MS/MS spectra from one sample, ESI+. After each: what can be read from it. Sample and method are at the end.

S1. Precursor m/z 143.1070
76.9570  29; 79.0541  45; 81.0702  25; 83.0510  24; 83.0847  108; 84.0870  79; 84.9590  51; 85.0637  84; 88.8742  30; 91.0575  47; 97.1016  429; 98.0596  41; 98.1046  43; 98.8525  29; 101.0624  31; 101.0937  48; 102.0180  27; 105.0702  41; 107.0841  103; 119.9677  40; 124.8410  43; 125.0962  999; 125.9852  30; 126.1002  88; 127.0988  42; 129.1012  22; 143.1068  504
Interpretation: Ion C8H15O2+, likely [M+H]+ of C8H14O2; structure open. A better scan would help confirm this. Confidence 0.81. Retention time: 2.8 min.
Peak assignments: 79.0541 C6H7+ (loss of C2H8O2); 83.0847 C6H11+ (loss of C2H4O2); 97.1016 C7H13+ (loss of CH2O2); 125.0962 C8H13O+ (loss of H2O); 143.1068 C8H15O2+ precursor
Ranked candidates for C8H14O2 [M+H]+: CCCC1CCCC(=O)O1 (26%); gamma-Octanolactone, CCCCC1CCC(=O)O1 (15%); 3-methyl-4-(2-methylpropyl)oxetan-2-one, CC(C)CC1OC(=O)C1C (8%); other (51%)

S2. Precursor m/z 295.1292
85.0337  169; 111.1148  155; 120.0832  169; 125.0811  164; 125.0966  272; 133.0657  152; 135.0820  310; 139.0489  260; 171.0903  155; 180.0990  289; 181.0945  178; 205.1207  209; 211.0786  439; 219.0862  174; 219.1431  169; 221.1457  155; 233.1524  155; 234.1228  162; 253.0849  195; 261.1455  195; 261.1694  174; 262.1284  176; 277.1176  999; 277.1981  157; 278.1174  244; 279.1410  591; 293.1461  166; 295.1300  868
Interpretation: Losses from the precursor: H2O to 277.1176. Small ions: 125.0966 C8H13O+. Retention time: 2.8 min.

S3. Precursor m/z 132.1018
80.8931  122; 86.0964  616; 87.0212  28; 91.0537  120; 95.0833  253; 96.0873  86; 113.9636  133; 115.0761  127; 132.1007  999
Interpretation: Ion C6H14NO2+, likely [M+H]+ of C6H13NO2; structure open. Confidence 0.79. Retention time: 2.9 min.
Peak assignments: 86.0964 C5H12N+ (loss of CH2O2); 115.0761 C6H11O2+ (loss of NH3); 132.1007 C6H14NO2+ precursor
Ranked candidates for C6H13NO2 [M+H]+: Isoleucine, CCC(C)C(N)C(=O)O (13%); Leucine, CC(C)CC(N)C(=O)O (5%); other (82%)

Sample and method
Organism or sample type: Homo sapiens
Instrument: maXis
Preparation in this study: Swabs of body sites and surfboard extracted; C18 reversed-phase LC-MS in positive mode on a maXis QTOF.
Sample metadata: method: C18 reversed phase, positive mode, maXis; material: skin swab: Ear
Project: Surferbiome Ireland
Tags: surfer, american gut
Repository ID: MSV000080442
